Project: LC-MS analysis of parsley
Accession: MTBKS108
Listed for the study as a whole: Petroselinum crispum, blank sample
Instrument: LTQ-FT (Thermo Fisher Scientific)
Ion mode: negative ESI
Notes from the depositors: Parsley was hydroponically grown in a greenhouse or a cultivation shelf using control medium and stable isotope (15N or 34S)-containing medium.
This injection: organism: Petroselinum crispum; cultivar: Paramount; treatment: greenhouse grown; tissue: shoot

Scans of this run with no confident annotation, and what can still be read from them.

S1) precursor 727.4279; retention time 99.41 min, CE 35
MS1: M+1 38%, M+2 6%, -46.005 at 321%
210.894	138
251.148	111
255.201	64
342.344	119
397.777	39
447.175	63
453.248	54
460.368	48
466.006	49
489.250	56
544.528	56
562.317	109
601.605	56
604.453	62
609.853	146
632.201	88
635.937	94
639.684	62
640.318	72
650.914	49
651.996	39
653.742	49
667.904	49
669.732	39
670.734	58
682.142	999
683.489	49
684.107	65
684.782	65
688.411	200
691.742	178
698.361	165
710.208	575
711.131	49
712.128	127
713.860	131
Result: Tentative composition C38H63O13-. Another ion of the same compound would help confirm this. Some main peaks are unassigned, so the spectrum may be mixed.

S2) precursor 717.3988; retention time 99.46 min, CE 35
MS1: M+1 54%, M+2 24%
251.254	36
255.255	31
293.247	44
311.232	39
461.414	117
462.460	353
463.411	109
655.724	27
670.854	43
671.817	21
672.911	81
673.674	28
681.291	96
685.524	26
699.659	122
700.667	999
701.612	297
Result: Tentative composition C37H62ClO11-. Another ion of the same compound would help confirm this. Some main peaks are unassigned, so the spectrum may be mixed.

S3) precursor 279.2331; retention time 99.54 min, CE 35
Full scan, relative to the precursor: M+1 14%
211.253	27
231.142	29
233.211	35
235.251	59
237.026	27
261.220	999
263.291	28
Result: Tentative composition C18H31O2-. This scan alone may not settle the call.

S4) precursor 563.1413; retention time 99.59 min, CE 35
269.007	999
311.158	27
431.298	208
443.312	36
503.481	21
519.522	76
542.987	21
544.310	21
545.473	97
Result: Ion formula C26H27O14-; adduct and structure open. This scan alone may not settle the call. The spectrum may be mixed.

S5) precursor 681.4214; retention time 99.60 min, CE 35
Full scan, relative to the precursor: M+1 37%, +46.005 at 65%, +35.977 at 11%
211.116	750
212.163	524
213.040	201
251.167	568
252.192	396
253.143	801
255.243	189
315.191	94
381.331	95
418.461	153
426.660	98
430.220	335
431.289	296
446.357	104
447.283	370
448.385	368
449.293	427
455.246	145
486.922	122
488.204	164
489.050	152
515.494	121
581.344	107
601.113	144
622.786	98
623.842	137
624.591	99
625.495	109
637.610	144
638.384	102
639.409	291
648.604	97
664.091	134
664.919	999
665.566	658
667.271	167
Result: Tentative composition C37H61O11-. This scan alone may not settle the call. Some main peaks are unassigned, so the spectrum may be mixed.

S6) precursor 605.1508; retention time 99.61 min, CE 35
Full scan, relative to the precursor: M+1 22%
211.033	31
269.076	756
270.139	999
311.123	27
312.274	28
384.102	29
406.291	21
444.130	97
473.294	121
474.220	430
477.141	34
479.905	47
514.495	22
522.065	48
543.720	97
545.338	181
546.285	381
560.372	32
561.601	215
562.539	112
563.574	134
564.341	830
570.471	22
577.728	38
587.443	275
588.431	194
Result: Tentative composition C28H29O15-. Some main peaks are unassigned, so the spectrum may be mixed.

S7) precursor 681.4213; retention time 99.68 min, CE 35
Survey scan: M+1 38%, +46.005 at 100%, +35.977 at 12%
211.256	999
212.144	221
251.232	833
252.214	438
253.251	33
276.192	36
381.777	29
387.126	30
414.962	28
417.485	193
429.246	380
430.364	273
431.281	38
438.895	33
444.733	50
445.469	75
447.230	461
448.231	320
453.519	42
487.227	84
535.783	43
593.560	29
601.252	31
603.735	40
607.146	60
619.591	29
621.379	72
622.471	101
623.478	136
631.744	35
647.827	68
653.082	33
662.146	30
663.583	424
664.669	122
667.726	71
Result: Tentative composition C37H61O11-. This scan alone may not settle the call. Some main peaks are unassigned, so the spectrum may be mixed.

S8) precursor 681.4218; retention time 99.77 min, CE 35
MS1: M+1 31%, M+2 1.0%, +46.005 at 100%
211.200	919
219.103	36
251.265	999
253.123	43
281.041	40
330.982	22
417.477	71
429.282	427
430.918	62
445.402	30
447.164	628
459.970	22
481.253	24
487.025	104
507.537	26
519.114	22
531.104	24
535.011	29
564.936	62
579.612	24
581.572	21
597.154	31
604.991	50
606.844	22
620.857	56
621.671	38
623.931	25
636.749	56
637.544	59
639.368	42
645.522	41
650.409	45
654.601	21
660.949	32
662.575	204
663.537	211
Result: Tentative composition C37H61O11-. This scan alone may not settle the call. Some main peaks are unassigned, so the spectrum may be mixed.

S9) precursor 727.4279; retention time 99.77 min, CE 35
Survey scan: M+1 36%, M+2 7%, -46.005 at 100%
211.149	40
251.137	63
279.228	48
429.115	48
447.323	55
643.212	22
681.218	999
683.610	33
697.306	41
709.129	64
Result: Tentative composition C38H63O13-. Another ion of the same compound would help confirm this. Some main peaks are unassigned, so the spectrum may be mixed.

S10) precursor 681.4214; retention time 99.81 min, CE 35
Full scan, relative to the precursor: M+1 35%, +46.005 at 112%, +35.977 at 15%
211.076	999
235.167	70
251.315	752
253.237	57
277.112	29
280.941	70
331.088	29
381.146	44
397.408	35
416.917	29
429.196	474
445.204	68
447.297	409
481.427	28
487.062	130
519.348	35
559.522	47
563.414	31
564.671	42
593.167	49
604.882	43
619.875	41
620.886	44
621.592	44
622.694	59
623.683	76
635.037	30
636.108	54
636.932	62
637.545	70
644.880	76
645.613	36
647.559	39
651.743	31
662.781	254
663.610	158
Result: Tentative composition C37H61O11-. This scan alone may not settle the call. Some main peaks are unassigned, so the spectrum may be mixed.

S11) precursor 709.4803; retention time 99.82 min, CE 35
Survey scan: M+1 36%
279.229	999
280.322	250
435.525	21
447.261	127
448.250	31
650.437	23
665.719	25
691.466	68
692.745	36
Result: Tentative composition C40H70O8P-. This scan alone may not settle the call. Some main peaks are unassigned, so the spectrum may be mixed.

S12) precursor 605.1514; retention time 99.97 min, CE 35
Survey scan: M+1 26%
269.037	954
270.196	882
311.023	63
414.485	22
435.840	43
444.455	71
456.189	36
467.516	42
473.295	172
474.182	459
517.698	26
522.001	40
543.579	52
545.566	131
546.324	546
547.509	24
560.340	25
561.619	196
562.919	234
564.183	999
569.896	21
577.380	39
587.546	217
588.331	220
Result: Tentative composition C28H29O15-. This scan alone may not settle the call. Some main peaks are unassigned, so the spectrum may be mixed.

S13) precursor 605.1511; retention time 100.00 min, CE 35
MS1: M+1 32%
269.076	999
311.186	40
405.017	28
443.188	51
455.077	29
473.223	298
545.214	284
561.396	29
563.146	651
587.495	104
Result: Tentative composition C28H29O15-. This scan alone may not settle the call. Some main peaks are unassigned, so the spectrum may be mixed.

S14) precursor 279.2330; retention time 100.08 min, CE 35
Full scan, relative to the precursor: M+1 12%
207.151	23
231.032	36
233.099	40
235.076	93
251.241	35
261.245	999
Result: Tentative composition C18H31O2-. This scan alone may not settle the call. Some main peaks are unassigned, so the spectrum may be mixed.

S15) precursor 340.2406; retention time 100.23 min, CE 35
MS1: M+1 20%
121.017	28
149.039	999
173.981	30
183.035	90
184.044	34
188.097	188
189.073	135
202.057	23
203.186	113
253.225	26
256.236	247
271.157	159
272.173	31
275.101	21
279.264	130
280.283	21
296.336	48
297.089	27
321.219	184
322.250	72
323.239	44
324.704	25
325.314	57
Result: Tentative formulas, best first: C19H35NO2P- (score 0.10, explains 32%). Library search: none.
